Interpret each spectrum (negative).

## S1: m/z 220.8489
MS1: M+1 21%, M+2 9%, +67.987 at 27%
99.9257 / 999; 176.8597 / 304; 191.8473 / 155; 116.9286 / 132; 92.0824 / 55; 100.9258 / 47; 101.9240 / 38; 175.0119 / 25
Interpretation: Likely inorganic or metal-containing ion. Confidence 0.80. It comes off at 16.8 min. Collision energy 40.

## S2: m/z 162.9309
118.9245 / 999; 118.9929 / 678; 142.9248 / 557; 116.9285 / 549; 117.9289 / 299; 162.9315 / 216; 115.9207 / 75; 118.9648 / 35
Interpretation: Likely inorganic or metal-containing ion. Confidence 0.80. The spectrum may be mixed. It comes off at 16.8 min. Collision energy 40.

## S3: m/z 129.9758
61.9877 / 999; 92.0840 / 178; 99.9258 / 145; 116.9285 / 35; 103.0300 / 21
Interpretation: Likely inorganic or metal-containing ion. A better scan would help confirm this. Confidence 0.78. The spectrum may be mixed. It comes off at 16.9 min. Collision energy 40.

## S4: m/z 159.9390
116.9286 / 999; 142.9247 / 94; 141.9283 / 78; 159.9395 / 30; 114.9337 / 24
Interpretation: Likely inorganic or metal-containing ion. Confidence 0.80. It comes off at 17.0 min. Collision energy 40.

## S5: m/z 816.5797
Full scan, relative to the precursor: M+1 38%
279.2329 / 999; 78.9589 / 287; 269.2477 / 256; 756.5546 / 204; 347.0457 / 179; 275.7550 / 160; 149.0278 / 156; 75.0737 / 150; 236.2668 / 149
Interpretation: Ion formula probably C44H83NO10P-. It comes off at 16.8 min. Collision energy 40.
Peaks: 78.9589: O3P-; 269.2477: C17H33O2-; 279.2329: C18H31O2-; 756.5546: C42H79NO8P- loss of C2H4O2

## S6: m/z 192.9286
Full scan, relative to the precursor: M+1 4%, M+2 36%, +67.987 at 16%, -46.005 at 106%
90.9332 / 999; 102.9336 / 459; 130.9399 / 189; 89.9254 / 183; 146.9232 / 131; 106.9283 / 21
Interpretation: Likely inorganic or metal-containing ion. Confidence 0.80. It comes off at 16.9 min. Collision energy 40.

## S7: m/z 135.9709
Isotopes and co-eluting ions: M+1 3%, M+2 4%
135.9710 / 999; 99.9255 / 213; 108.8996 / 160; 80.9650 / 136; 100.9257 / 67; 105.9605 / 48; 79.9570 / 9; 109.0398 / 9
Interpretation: Likely formula C2H3NO4S ([M-H]-, ion C2H2NO4S-). It comes off at 16.9 min. Collision energy 40.

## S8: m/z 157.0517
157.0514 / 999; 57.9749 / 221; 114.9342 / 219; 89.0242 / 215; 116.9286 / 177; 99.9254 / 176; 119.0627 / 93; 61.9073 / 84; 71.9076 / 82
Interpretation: Ion formula C8H5N4-; adduct and structure open. A better scan would help confirm this. Much of the strong signal is not assigned to this ion. It comes off at 17.0 min. Collision energy 40.

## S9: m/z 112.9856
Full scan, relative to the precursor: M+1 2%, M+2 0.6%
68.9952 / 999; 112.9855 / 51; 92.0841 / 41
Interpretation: Likely formula C2HF3O2 ([M-H]-, ion C2F3O2-). Confidence 0.89. It comes off at 16.8 min. Collision energy 40.
Structure candidates for C2HF3O2 [M-H]-, most likely first: Trifluoroacetic acid, O=C(O)C(F)(F)F: 20%; 2,2-difluoro-2-hydroxyacetyl fluoride, O=C(F)C(O)(F)F: 6%; something else: 74%
Peaks: 68.9952: CF3- loss of CO2; 112.9855: C2F3O2- (precursor)

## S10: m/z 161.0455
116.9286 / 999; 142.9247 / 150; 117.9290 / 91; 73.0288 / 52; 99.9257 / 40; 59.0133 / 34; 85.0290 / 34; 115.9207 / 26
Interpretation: Likely inorganic or metal-containing ion. Confidence 0.80. The spectrum may be mixed. It comes off at 17.0 min. Collision energy 40.

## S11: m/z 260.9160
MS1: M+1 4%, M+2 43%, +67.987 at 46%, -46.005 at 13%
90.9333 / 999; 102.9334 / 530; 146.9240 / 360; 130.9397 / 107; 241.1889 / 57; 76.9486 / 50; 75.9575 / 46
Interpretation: Likely inorganic or metal-containing ion. Confidence 0.80. It comes off at 16.9 min. Collision energy 40.

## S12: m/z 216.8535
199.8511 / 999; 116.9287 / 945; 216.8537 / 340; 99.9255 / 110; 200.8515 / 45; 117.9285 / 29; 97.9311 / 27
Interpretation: Likely inorganic or metal-containing ion. Confidence 0.80. It comes off at 16.9 min. Collision energy 40.

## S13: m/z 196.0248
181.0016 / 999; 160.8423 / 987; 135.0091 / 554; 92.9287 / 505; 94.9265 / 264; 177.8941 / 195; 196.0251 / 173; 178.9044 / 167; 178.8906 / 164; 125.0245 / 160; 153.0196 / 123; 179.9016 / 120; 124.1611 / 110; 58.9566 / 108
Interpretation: Likely formula C8H7NO5 ([M-H]-, ion C8H6NO5-). The spectrum may be mixed. It comes off at 16.9 min. Collision energy 40.

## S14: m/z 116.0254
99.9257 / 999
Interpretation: Ion formula C6H2N3-; adduct and structure open. A better scan would help confirm this. Much of the strong signal is not assigned to this ion. The spectrum may be mixed. It comes off at 16.9 min. Collision energy 40.

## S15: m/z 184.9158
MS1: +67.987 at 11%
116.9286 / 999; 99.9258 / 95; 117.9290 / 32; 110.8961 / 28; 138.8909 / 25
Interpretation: Likely inorganic or metal-containing ion. Confidence 0.80. It comes off at 16.8 min. Collision energy 40.

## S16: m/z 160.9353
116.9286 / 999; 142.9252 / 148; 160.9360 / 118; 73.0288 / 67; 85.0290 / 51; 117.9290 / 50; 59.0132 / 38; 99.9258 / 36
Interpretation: Likely inorganic or metal-containing ion. Confidence 0.80. It comes off at 17.0 min. Collision energy 40.

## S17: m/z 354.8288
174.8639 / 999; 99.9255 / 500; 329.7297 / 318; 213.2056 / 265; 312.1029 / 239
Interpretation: Likely inorganic or metal-containing ion. Confidence 0.65. It comes off at 16.8 min. Collision energy 40.

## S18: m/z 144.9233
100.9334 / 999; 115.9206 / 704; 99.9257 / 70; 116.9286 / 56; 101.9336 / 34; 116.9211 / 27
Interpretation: Likely inorganic or metal-containing ion. Confidence 0.80. It comes off at 16.9 min. Collision energy 40.

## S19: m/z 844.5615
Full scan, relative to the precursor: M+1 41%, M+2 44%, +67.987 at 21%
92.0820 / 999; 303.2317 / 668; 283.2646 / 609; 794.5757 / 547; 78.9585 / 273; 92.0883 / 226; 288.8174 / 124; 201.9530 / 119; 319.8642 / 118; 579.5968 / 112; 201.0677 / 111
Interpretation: Ion formula probably C46H84ClNO8P-. It comes off at 16.9 min. Collision energy 40.

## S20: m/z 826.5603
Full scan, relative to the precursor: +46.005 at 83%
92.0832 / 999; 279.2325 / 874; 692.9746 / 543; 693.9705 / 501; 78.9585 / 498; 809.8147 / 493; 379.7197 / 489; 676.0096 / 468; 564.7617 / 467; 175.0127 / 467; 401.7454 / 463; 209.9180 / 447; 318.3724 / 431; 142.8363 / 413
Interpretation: Ion formula probably C45H81NO10P-. Much of the strong signal is not assigned to this ion. It comes off at 16.9 min. Collision energy 40.

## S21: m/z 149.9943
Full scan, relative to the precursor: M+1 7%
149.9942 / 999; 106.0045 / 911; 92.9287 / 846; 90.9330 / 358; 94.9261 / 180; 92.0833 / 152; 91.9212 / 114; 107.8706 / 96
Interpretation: Likely inorganic or metal-containing ion. Confidence 0.80. It comes off at 16.9 min. Collision energy 40.

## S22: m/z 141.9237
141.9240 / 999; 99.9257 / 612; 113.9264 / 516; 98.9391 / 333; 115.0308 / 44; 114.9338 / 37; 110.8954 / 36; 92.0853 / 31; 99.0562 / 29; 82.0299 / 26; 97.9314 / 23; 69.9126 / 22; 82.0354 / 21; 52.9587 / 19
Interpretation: Likely inorganic or metal-containing ion. Confidence 0.80. It comes off at 17.0 min. Collision energy 40.

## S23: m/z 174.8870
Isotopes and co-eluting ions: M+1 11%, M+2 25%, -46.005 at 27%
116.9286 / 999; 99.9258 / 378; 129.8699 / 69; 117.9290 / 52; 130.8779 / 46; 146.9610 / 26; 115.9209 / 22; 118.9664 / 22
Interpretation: Likely inorganic or metal-containing ion. Confidence 0.80. It comes off at 16.9 min. Collision energy 40.

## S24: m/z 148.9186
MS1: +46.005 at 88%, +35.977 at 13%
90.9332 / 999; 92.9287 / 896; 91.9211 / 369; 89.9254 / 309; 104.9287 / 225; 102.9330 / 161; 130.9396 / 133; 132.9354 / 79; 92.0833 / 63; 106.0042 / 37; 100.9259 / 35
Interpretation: Likely inorganic or metal-containing ion. Confidence 0.80. It comes off at 17.0 min. Collision energy 40.

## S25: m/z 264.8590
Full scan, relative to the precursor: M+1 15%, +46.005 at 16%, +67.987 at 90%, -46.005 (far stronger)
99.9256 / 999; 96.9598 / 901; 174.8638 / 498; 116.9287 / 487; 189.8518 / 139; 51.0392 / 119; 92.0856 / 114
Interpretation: Likely inorganic or metal-containing ion. Confidence 0.80. It comes off at 16.9 min. Collision energy 40.

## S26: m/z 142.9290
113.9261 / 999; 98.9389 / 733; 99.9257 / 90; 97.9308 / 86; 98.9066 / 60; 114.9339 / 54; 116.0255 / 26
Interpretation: Likely inorganic or metal-containing ion. Confidence 0.80. It comes off at 16.8 min. Collision energy 40.

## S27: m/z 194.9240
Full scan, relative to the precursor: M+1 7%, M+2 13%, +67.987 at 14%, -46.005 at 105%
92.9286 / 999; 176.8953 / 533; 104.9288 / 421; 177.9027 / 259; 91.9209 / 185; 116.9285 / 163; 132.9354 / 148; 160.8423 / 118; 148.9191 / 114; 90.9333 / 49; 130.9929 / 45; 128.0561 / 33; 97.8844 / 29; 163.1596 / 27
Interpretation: Likely inorganic or metal-containing ion. Confidence 0.80. It comes off at 16.8 min. Collision energy 40.

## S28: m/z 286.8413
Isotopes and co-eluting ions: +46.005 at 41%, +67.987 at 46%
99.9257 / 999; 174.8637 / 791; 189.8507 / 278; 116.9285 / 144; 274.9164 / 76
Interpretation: Likely inorganic or metal-containing ion. Confidence 0.80. It comes off at 16.8 min. Collision energy 40.

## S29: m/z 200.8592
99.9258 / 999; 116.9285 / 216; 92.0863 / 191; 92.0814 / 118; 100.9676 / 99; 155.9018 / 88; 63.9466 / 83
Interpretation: Likely inorganic or metal-containing ion. Confidence 0.80. It comes off at 16.8 min. Collision energy 40.

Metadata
Species: Canis lupus familiaris
Mass spectrometer: Thermo Q Exactive Orbitrap
Material: serum
Run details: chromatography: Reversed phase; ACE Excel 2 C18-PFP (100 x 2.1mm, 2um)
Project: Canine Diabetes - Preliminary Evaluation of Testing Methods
